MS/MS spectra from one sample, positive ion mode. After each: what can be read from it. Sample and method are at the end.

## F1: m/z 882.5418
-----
> 67.055 20 = C5H7+
> 71.086 18 = C5H11+
> 79.055 15 = C6H7+
> 81.034 43 = C5H5O+
> 81.071 28 = C6H9+
> 83.086 22 = C6H11+
> 85.029 26 = C4H5O2+
> 85.102 11 = C6H13+
> 91.040 10 = C3H7O3+
> 91.055 21 = C7H7+
> 93.070 10 = C7H9+
> 95.050 13 = C6H7O+
> 95.086 21 = C7H11+
> 97.029 10 = C5H5O2+
> 105.070 14 = C8H9+
> 109.101 11 = C8H13+
> 119.086 11 = C9H11+
> 147.117 10 = C11H15+
> 157.102 10 = C12H13+
> 175.112 10 = C12H15O+
> 193.122 34 = C12H17O2+
> 211.133 47 = C12H19O3+
> 267.159 19 = C15H23O4+
> 285.170 67 = C15H25O5+
> 313.273 71 = C19H37O3+
> 505.389 16 = C31H53O5+
> 523.400 100 = C31H55O6+
> 524.405 11
-----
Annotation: C43H80NO17+; most likely C43H76O17 as [M+NH4]+. No structure assigned. Collision energy 27.5.

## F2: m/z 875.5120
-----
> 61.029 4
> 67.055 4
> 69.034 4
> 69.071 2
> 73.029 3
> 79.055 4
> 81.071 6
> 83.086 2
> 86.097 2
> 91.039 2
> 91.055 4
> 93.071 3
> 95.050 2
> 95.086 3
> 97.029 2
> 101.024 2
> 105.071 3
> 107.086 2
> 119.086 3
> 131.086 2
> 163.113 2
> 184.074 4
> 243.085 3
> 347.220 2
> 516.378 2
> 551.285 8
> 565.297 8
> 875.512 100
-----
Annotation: Low-mass fragments fit 131.086 C10H11+, 119.086 C9H11+, 107.086 C8H11+, 95.050 C6H7O+, 91.039 C3H7O3+. Collision energy 27.5.

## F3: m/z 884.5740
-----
> 67.055 40 = C5H7+
> 69.071 17 = C5H9+
> 79.055 34 = C6H7+
> 81.071 44 = C6H9+
> 83.086 37 = C6H11+
> 91.055 39 = C7H7+
> 93.070 35 = C7H9+
> 95.050 38 = C6H7O+
> 95.086 27 = C7H11+
> 105.070 32 = C8H9+
> 107.049 20 = C7H7O+
> 107.086 25 = C8H11+
> 109.102 15 = C8H13+
> 117.070 16 = C9H9+
> 119.086 29 = C9H11+
> 121.101 15 = C9H13+
> 131.086 18 = C10H11+
> 133.101 18 = C10H13+
> 145.101 19 = C11H13+
> 149.096 20 = C10H13O+
> 163.112 26 = C11H15O+
> 275.201 81 = C18H27O2+
> 349.238 100 = C21H33O4+
> 381.264 26 = C22H37O5+
> 623.431 52
> 641.441 19
> 655.456 33
> 687.483 28 = C41H67O8+
-----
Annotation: C47H82NO14+; most likely C47H78O14 as [M+NH4]+. No structure assigned. Collision energy 27.5.

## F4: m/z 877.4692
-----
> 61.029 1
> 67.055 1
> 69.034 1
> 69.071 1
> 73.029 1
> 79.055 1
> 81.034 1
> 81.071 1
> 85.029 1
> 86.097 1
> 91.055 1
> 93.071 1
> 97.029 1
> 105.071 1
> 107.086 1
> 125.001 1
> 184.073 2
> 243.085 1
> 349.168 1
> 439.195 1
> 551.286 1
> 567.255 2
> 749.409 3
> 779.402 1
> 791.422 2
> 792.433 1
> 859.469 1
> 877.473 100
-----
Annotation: Low-mass fragments fit 105.071 C8H9+, 81.034 C5H5O+. Collision energy 27.5.

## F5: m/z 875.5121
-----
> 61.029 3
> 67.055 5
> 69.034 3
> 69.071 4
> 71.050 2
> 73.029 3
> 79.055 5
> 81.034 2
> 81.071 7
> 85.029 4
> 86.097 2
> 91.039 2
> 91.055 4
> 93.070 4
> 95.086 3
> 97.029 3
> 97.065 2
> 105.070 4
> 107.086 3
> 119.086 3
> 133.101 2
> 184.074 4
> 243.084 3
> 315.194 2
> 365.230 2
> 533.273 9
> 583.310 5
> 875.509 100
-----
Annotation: Low-mass fragments fit 133.101 C10H13+, 119.086 C9H11+, 107.086 C8H11+, 105.070 C8H9+, 97.065 C6H9O+, 97.029 C5H5O2+, 95.086 C7H11+, 93.070 C7H9+, 91.039 C3H7O3+. Collision energy 27.5.

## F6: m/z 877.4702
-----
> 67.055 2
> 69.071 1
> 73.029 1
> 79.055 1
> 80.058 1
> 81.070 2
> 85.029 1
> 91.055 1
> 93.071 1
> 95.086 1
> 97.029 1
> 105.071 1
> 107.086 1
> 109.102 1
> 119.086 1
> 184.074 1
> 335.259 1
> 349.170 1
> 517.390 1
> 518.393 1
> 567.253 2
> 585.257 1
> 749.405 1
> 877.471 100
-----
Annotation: Low-mass fragments fit 119.086 C9H11+, 109.102 C8H13+, 91.055 C7H7+, 81.070 C6H9+. Collision energy 27.5.

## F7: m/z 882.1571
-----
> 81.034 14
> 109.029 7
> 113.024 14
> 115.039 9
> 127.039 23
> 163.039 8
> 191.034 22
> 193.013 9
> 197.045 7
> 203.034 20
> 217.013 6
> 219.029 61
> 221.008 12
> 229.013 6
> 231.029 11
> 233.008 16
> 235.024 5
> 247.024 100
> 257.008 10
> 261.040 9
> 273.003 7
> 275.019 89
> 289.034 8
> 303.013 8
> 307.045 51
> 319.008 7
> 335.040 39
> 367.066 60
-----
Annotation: Low-mass fragments fit 127.039 C6H7O3+, 115.039 C5H7O3+, 113.024 C5H5O3+, 109.029 C6H5O2+. Collision energy 27.5.

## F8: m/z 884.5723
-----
> 67.055 54 = C5H7+
> 69.071 21 = C5H9+
> 71.050 22 = C4H7O+
> 79.055 48 = C6H7+
> 81.071 98 = C6H9+
> 83.086 39 = C6H11+
> 91.055 50 = C7H7+
> 93.070 44 = C7H9+
> 95.050 31 = C6H7O+
> 95.086 37 = C7H11+
> 105.070 43 = C8H9+
> 107.050 21 = C7H7O+
> 107.086 32 = C8H11+
> 109.065 27 = C7H9O+
> 119.086 37 = C9H11+
> 131.086 23 = C10H11+
> 133.101 28 = C10H13+
> 145.101 25 = C11H13+
> 147.117 24 = C11H15+
> 149.096 20 = C10H13O+
> 163.112 28 = C11H15O+
> 275.201 100 = C18H27O2+
> 349.237 93 = C21H33O4+
> 381.263 56 = C22H37O5+
> 623.431 74
> 641.441 22
> 655.456 43
> 687.484 31 = C41H67O8+
-----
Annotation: C47H82NO14+; most likely C47H78O14 as [M+NH4]+. No structure assigned. Collision energy 27.5.

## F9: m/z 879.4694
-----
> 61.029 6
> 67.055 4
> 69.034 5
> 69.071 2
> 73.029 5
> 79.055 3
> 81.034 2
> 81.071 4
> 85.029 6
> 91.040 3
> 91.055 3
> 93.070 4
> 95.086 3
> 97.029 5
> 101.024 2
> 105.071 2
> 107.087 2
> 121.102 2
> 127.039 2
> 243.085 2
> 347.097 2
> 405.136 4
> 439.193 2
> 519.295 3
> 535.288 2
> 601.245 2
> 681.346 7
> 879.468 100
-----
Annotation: Low-mass fragments fit 127.039 C6H7O3+, 121.102 C9H13+, 97.029 C5H5O2+, 93.070 C7H9+, 91.055 C7H7+. Collision energy 27.5.

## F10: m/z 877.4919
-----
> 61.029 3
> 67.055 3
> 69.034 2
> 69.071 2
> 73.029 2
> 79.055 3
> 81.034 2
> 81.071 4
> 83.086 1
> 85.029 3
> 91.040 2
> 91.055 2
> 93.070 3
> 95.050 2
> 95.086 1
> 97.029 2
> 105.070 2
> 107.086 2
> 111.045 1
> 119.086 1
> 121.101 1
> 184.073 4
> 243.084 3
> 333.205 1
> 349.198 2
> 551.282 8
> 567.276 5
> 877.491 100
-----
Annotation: Low-mass fragments fit 121.101 C9H13+, 119.086 C9H11+, 111.045 C6H7O2+, 107.086 C8H11+, 105.070 C8H9+, 97.029 C5H5O2+, 95.050 C6H7O+, 93.070 C7H9+, 91.055 C7H7+, 83.086 C6H11+. Collision energy 27.5.

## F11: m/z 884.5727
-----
> 67.055 54 = C5H7+
> 69.071 19 = C5H9+
> 71.050 31 = C4H7O+
> 79.055 43 = C6H7+
> 81.071 100 = C6H9+
> 83.086 18 = C6H11+
> 91.055 37 = C7H7+
> 93.070 35 = C7H9+
> 95.086 35 = C7H11+
> 105.070 33 = C8H9+
> 107.086 27 = C8H11+
> 109.065 29 = C7H9O+
> 109.102 18 = C8H13+
> 119.086 29 = C9H11+
> 121.101 17 = C9H13+
> 131.086 15 = C10H11+
> 133.101 21 = C10H13+
> 147.117 17 = C11H15+
> 275.201 76 = C18H27O2+
> 307.227 16 = C19H31O3+
> 349.237 48 = C21H33O4+
> 381.264 81 = C22H37O5+
> 467.373 15 = C28H51O5+
> 525.415 20 = C31H57O6+
> 623.430 52
> 655.457 26
> 673.468 15 = C40H65O8+
> 687.484 28 = C41H67O8+
-----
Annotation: C47H82NO14+; most likely C47H78O14 as [M+NH4]+. No structure assigned. Collision energy 27.5.

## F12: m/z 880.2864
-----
> 67.019 1
> 81.034 5 = C5H5O+
> 89.039 5 = C7H5+
> 97.029 2
> 109.029 16 = C6H5O2+
> 117.034 16 = C8H5O+
> 127.039 8 = C6H7O3+
> 145.029 45 = C9H5O2+
> 146.032 1
> 149.060 5 = C9H9O2+
> 169.050 2
> 177.055 100 = C10H9O3+
> 178.058 4
> 285.075 2
> 303.086 25 = C16H15O6+
> 304.089 1
> 515.155 7 = C26H27O11+
-----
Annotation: Tentatively COc1cc(C=CC(=O)OCC2OC(COC(C)=O)(OC3OC(COC(C)=O)C(O)C(OC(C)=O)C3OC(C)=O)C(OC(=O)C=Cc3ccc(O)c(OC)c3)C2O)ccc1O or a related isomer (C40H46O21, [M+NH4]+). Class: Carboxylic acids and derivatives. Collision energy 27.5.
Chance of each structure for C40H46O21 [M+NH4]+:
- COc1cc(C=CC(=O)OCC2OC(COC(C)=O)(OC3OC(COC(C)=O)C(OC(C)=O)C(O)C3OC(C)=O)C(OC(=O)C=Cc3ccc(O)c(OC)c3)C2O)ccc1O 30%
- COc1cc(C=CC(=O)OCC2OC(COC(C)=O)(OC3OC(COC(C)=O)C(O)C(OC(C)=O)C3OC(C)=O)C(OC(=O)C=Cc3ccc(O)c(OC)c3)C2O)ccc1O 19%
- COc1cc(C=CC(=O)OCC2OC(COC(C)=O)(OC3OC(COC(C)=O)C(OC(C)=O)C(OC(C)=O)C3O)C(OC(=O)C=Cc3ccc(O)c(OC)c3)C2O)ccc1O 9%
- none of these 42%

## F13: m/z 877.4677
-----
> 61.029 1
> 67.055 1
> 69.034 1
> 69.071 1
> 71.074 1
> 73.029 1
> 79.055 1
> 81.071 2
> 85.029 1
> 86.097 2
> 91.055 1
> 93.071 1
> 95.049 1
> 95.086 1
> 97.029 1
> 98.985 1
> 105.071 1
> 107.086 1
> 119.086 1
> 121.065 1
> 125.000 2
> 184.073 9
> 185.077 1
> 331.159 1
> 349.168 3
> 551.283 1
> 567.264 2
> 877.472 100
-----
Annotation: Low-mass fragments fit 121.065 C8H9O+, 119.086 C9H11+, 107.086 C8H11+, 97.029 C5H5O2+, 95.049 C6H7O+, 91.055 C7H7+. Collision energy 27.5.

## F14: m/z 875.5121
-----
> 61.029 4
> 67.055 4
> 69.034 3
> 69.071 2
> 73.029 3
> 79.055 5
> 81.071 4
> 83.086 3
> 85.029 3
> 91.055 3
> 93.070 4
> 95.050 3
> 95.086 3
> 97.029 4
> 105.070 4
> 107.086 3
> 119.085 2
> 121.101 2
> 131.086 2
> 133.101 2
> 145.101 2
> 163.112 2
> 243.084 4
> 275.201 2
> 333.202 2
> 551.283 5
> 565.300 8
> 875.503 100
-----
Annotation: Low-mass fragments fit 163.112 C11H15O+, 133.101 C10H13+, 131.086 C10H11+, 121.101 C9H13+, 119.085 C9H11+, 107.086 C8H11+, 105.070 C8H9+, 97.029 C5H5O2+, 95.086 C7H11+, 95.050 C6H7O+, 93.070 C7H9+. Collision energy 27.5.

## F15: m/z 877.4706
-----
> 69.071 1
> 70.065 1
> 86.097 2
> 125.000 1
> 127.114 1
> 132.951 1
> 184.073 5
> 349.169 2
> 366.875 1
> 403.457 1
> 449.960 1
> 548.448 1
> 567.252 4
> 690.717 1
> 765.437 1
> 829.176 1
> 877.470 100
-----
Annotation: Low-mass fragments fit 86.097 C5H12N+, 70.065 C4H8N+. Collision energy 27.5.

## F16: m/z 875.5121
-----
> 61.029 3 = C2H5O2+
> 67.055 3 = C5H7+
> 69.034 2 = C4H5O+
> 69.071 1 = C5H9+
> 71.050 1 = C4H7O+
> 73.029 2 = C3H5O2+
> 79.055 2 = C6H7+
> 81.071 6 = C6H9+
> 85.029 2 = C4H5O2+
> 91.040 1 = C3H7O3+
> 91.055 2 = C7H7+
> 93.071 2 = C7H9+
> 95.086 2 = C7H11+
> 97.029 2 = C5H5O2+
> 101.024 2 = C4H5O3+
> 105.070 2 = C8H9+
> 107.086 1 = C8H11+
> 109.066 1 = C7H9O+
> 119.086 1 = C9H11+
> 147.118 1 = C11H15+
> 243.085 3 = C9H16NaO6+
> 333.204 2 = C18H30NaO4+
> 347.220 2 = C19H32NaO4+
> 481.205 3 = C22H34NaO10+
> 551.283 6 = C27H44NaO10+
> 565.298 5 = C28H46NaO10+
> 791.421 1 = C40H64NaO14+ (C6H12 lost)
> 875.513 100 = C46H76NaO14+ (precursor)
-----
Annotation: Tentative composition C46H76NaO14+. Collision energy 27.5.

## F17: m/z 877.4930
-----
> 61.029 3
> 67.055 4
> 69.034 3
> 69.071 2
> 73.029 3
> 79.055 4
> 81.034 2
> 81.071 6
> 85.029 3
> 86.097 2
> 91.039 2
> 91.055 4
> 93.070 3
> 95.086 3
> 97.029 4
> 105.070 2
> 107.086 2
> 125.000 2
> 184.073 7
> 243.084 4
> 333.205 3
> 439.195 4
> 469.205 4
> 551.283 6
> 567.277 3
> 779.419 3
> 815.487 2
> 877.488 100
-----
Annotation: Low-mass fragments fit 107.086 C8H11+, 105.070 C8H9+, 97.029 C5H5O2+, 95.086 C7H11+, 93.070 C7H9+, 91.055 C7H7+, 91.039 C3H7O3+. Collision energy 27.5.

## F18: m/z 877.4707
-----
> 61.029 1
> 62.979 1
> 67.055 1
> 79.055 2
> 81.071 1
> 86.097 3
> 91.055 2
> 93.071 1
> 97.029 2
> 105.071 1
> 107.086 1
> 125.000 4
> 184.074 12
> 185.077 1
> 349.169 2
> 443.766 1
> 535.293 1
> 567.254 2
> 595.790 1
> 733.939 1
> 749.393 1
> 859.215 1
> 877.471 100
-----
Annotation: Low-mass fragments fit 107.086 C8H11+, 97.029 C5H5O2+, 79.055 C6H7+. Collision energy 27.5.

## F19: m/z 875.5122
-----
> 61.029 2 = C2H5O2+
> 67.055 3 = C5H7+
> 69.034 2 = C4H5O+
> 69.071 1 = C5H9+
> 73.029 2 = C3H5O2+
> 79.055 3 = C6H7+
> 81.071 5 = C6H9+
> 83.086 1 = C6H11+
> 85.029 2 = C4H5O2+
> 91.039 1 = C3H7O3+
> 91.055 2 = C7H7+
> 93.070 2 = C7H9+
> 95.050 1 = C6H7O+
> 95.086 2 = C7H11+
> 97.029 2 = C5H5O2+
> 105.070 2 = C8H9+
> 107.086 1 = C8H11+
> 119.086 1 = C9H11+
> 131.086 1 = C10H11+
> 133.101 1 = C10H13+
> 147.117 1 = C11H15+
> 243.084 2 = C9H16NaO6+
> 333.204 1 = C18H30NaO4+
> 347.220 2 = C19H32NaO4+
> 481.204 1
> 551.282 5 = C27H44NaO10+
> 565.298 6 = C28H46NaO10+
> 875.512 100 = C46H76NaO14+ (precursor)
-----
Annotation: Tentative composition C46H76NaO14+. Collision energy 27.5.

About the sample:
Species named by the depositors: Persicaria chinensis
Acquired on: Q Exactive
Project: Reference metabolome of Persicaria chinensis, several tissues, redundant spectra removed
